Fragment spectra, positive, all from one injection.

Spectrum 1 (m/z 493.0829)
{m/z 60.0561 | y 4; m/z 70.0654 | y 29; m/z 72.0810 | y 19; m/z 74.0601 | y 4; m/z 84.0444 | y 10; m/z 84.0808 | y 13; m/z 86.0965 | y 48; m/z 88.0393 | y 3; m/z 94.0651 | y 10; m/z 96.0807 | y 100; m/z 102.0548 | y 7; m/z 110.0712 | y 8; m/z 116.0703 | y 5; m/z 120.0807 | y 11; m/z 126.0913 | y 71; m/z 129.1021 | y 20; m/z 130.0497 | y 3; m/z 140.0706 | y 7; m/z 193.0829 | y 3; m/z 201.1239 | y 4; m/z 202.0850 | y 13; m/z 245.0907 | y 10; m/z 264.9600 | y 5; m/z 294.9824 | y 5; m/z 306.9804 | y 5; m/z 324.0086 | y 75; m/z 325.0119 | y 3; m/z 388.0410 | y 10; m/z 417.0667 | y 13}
By mass alone: 120.0807 C8H10N+, 102.0548 C4H8NO2+, 96.0807 C6H10N+, 94.0651 C6H8N+, 86.0965 C5H12N+, 84.0808 C5H10N+, 84.0444 C4H6NO+, 72.0810 C4H10N+, 70.0654 C4H8N+. Possible markers: 86.0965 (leucine or isoleucine immonium), 70.0654 (proline immonium). tR 117 s.

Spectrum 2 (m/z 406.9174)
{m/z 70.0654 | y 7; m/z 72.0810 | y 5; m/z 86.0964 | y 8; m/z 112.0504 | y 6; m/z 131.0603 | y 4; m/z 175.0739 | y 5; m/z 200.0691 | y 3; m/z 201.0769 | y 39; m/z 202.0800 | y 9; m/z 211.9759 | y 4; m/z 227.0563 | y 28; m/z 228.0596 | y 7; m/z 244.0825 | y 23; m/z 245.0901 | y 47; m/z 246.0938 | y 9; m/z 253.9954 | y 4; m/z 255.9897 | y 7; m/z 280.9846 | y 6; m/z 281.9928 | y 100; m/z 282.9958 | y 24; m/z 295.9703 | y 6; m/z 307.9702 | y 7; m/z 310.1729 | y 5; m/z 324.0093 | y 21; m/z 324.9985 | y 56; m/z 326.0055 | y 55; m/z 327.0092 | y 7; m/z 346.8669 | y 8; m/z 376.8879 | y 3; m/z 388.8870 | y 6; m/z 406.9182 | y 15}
By mass alone: 86.0964 C5H12N+, 72.0810 C4H10N+, 70.0654 C4H8N+. tR 117 s.

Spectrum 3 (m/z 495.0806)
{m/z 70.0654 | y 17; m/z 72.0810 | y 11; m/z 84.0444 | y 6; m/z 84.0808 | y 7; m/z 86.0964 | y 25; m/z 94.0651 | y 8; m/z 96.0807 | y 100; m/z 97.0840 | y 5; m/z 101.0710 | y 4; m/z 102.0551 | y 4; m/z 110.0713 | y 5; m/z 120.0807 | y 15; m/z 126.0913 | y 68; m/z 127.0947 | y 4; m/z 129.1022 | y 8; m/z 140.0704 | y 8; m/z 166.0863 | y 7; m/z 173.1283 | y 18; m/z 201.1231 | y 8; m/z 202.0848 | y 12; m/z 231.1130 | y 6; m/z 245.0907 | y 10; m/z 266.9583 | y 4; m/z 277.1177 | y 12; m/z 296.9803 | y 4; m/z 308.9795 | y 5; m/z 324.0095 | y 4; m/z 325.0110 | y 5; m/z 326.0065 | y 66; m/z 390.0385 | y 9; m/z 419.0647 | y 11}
By mass alone: 120.0807 C8H10N+, 96.0807 C6H10N+, 94.0651 C6H8N+, 86.0964 C5H12N+, 84.0808 C5H10N+, 84.0444 C4H6NO+, 72.0810 C4H10N+, 70.0654 C4H8N+. Possible markers: 120.0807 (phenylalanine immonium), 86.0964 (leucine or isoleucine immonium), 70.0654 (proline immonium). tR 117 s.

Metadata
Source given for the study: environmental samples
MS platform: Q Exactive
Study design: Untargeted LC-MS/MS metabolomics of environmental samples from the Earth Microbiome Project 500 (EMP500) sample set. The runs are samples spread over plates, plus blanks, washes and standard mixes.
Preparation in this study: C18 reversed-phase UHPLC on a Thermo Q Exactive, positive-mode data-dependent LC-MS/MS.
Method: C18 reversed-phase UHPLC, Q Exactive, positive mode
Title: EMP 500 Metabolomics
